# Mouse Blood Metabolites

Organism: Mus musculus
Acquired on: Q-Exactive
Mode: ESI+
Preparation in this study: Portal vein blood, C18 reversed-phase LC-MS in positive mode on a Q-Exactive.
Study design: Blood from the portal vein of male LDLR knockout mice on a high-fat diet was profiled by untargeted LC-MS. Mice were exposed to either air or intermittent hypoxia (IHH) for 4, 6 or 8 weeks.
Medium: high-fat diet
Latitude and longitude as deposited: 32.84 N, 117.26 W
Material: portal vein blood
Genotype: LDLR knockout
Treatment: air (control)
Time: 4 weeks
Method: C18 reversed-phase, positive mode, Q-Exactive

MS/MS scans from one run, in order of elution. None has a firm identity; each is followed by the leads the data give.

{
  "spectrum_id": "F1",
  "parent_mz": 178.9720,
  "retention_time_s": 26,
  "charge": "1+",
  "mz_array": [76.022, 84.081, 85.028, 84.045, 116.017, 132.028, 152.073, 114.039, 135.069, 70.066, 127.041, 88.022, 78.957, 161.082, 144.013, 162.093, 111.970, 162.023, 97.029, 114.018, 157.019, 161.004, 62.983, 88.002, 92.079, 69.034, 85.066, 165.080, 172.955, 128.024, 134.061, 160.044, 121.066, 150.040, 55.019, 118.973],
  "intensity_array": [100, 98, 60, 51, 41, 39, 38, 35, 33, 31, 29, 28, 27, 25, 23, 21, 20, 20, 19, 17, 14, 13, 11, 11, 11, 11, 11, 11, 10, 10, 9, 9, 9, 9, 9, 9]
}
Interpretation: Unassigned.

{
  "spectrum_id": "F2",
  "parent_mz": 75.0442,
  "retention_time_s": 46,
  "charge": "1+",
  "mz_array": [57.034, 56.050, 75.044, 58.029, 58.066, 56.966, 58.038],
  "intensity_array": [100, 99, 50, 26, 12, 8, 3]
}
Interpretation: Likely formula C3H6O2 ([M+H]+, ion C3H7O2+).

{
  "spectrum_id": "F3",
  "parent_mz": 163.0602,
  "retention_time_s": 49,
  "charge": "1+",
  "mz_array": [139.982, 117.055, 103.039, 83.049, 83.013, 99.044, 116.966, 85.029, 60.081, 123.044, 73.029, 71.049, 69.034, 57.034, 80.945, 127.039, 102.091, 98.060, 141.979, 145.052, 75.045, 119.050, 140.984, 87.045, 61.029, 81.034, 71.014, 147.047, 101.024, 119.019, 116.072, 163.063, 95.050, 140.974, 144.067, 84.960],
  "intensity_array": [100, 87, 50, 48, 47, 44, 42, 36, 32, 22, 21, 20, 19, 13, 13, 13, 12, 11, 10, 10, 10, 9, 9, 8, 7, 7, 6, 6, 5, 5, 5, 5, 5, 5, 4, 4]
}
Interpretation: The ion is C6H11O5+.
Fragment ions: 57.034: C3H5O+; 61.029: C2H5O2+; 69.034: C4H5O+ loss of C2H6O4; 71.014: C3H3O2+ loss of C3H8O3; 71.049: C4H7O+ loss of C2H4O4; 73.029: C3H5O2+ loss of C3H6O3; 75.045: C3H7O2+ loss of C3H4O3; 81.034: C5H5O+ loss of CH6O4; 83.013: C4H3O2+ loss of C2H8O3; 83.049: C5H7O+ loss of CH4O4; 85.029: C4H5O2+ loss of C2H6O3; 87.045: C4H7O2+ loss of C2H4O3; 99.044: C5H7O2+ loss of CH2O2 + H2O; 101.024: C4H5O3+ loss of C2H6O2; 103.039: C4H7O3+ loss of C2H4O2; 117.055: C5H9O3+ loss of CH2O2; 127.039: C6H7O3+ loss of 2 H2O

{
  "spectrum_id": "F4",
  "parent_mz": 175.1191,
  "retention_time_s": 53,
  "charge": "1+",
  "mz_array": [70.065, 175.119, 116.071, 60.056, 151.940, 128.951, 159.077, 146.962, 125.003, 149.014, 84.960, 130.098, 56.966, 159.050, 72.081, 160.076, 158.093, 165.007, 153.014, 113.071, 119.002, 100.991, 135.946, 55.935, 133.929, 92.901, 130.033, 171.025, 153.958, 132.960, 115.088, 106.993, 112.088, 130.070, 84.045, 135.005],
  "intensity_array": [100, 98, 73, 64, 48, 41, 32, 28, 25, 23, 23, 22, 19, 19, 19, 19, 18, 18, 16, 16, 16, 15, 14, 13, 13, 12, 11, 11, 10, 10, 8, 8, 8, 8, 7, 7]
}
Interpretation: Likely Arginine, NC(N)=NCCCC(N)C(=O)O (C6H14N4O2, [M+H]+). Some main peaks are unassigned, so the spectrum may be mixed.

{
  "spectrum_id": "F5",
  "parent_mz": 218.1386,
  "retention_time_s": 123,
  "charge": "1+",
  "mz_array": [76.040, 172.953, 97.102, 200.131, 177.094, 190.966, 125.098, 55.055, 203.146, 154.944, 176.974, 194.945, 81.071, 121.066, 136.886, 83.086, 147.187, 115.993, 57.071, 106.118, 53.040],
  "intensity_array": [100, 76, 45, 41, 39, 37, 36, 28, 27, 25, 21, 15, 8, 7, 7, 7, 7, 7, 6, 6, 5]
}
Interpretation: The ion is C10H20NO4+. Some main peaks are unassigned, so the spectrum may be mixed.

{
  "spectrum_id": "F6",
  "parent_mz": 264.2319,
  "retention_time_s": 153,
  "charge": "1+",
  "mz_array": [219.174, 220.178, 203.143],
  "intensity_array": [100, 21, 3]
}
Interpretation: Ranked ion formulas (unconfirmed): C17H30NO+ (score 0.43, explains 49%). Mass differences fit C2H7N to 219.174.

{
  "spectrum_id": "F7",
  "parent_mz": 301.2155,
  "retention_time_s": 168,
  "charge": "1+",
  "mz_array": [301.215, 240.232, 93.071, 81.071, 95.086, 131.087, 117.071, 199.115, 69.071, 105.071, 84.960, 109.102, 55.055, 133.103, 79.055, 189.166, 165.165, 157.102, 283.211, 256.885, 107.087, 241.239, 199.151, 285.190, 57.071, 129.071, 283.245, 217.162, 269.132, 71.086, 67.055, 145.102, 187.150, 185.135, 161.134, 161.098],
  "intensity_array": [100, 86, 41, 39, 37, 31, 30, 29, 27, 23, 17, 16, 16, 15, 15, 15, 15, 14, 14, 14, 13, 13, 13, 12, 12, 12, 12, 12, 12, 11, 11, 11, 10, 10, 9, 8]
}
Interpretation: The ion is C20H29O2+.

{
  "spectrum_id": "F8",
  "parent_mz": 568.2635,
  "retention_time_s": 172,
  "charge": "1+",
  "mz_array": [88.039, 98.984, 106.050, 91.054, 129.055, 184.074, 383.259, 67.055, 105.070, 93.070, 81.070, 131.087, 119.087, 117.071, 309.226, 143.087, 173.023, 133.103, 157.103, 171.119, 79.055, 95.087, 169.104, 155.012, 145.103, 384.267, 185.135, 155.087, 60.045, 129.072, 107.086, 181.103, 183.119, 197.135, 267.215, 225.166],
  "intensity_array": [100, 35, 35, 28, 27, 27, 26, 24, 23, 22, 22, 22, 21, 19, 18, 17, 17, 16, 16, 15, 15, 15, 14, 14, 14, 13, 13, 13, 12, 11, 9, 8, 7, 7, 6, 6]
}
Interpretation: Best ion formula, uncertain: C28H43NO9P+.
Fragment ions: 60.045: C2H6NO+; 67.055: C5H7+; 79.055: C6H7+; 81.070: C6H9+; 88.039: C3H6NO2+; 91.054: C7H7+; 93.070: C7H9+; 95.087: C7H11+; 98.984: H4O4P+; 105.070: C8H9+; 106.050: C3H8NO3+; 107.086: C8H11+; 129.055: C6H9O3+; 184.074: C5H15NO4P+; 225.166: C17H21+; 309.226: C15H33O6+; 383.259: C25H35O3+; 384.267: C21H39NO3P+

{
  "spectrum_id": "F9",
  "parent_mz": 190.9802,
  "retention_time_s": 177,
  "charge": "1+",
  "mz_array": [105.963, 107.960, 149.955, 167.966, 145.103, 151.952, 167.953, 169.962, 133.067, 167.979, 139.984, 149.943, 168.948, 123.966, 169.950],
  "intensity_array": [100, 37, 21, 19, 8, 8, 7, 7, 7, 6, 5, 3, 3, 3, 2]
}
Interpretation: Likely inorganic or metal-containing ion.

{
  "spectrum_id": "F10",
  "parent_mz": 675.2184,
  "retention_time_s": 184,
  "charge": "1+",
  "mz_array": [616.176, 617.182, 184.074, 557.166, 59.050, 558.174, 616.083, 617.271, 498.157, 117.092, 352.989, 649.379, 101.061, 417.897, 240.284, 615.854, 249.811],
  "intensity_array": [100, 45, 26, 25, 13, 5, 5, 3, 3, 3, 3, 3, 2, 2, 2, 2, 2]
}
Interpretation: Ranked ion formulas (unconfirmed): C23H39N4O19+ (score 0.11, explains 74%). Small ions: 59.050 C3H7O+.

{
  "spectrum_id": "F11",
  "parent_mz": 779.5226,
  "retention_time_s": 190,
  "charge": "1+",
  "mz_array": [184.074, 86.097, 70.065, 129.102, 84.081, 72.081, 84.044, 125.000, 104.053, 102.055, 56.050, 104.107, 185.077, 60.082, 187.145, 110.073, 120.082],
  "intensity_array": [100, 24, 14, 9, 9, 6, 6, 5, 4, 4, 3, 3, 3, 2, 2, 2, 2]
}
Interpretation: Small ions: 86.097 C5H12N+, 84.081 C5H10N+, 84.044 C4H6NO+, 72.081 C4H10N+, 70.065 C4H8N+.

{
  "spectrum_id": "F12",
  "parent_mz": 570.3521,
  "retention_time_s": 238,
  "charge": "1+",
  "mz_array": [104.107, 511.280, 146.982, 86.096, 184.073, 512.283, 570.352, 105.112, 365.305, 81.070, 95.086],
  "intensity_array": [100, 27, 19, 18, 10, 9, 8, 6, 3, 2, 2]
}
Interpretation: Tentatively the lipid LPC 20:2 (C28H54NO7P, [M+Na]+).
Fragment ions: 86.096: C5H12N+; 104.107: C5H14NO+; 146.982: C2H5NaO4P+; 511.280: C25H45NaO7P+ loss of C3H9N; 570.352: C28H54NNaO7P+ precursor

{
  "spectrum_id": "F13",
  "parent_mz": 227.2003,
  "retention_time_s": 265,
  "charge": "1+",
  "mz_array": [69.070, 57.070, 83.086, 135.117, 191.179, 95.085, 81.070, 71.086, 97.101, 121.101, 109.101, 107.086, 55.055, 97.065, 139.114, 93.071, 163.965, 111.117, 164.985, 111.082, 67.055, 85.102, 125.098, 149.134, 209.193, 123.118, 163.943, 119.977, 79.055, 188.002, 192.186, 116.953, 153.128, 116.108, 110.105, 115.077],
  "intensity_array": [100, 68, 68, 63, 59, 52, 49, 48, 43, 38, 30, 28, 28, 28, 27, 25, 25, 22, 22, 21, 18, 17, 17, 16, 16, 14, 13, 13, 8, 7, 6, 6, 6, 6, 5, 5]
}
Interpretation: Likely formula C14H26O2 ([M+H]+, ion C14H27O2+). Class: Fatty Acyls.
Fragment ions: 55.055: C4H7+; 57.070: C4H9+; 67.055: C5H7+; 69.070: C5H9+; 71.086: C5H11+; 79.055: C6H7+; 81.070: C6H9+; 83.086: C6H11+; 85.102: C6H13+; 93.071: C7H9+; 95.085: C7H11+; 97.065: C6H9O+; 97.101: C7H13+; 107.086: C8H11+; 109.101: C8H13+; 111.117: C8H15+; 115.077: C6H11O2+; 121.101: C9H13+; 153.128: C10H17O+ loss of C4H10O; 191.179: C14H23+ loss of 2 H2O

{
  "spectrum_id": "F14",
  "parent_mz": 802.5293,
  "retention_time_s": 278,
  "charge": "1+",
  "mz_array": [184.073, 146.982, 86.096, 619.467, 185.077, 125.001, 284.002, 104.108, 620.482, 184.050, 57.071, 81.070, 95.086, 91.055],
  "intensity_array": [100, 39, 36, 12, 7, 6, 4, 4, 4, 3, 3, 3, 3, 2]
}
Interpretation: Best ion formula, uncertain: C44H78NNaO8P+. Class: Glycerophospholipids.
Fragment ions: 86.096: C5H12N+; 104.108: C5H14NO+; 146.982: C2H5NaO4P+

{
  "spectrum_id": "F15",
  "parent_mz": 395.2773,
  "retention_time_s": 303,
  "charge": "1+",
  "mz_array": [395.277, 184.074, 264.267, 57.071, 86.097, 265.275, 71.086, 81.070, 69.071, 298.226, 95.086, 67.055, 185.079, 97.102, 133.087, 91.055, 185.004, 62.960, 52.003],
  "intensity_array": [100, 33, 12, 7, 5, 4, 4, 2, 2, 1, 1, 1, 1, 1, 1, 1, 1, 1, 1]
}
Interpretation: Small ions: 86.097 C5H12N+, 81.070 C6H9+, 71.086 C5H11+, 69.071 C5H9+, 57.071 C4H9+.
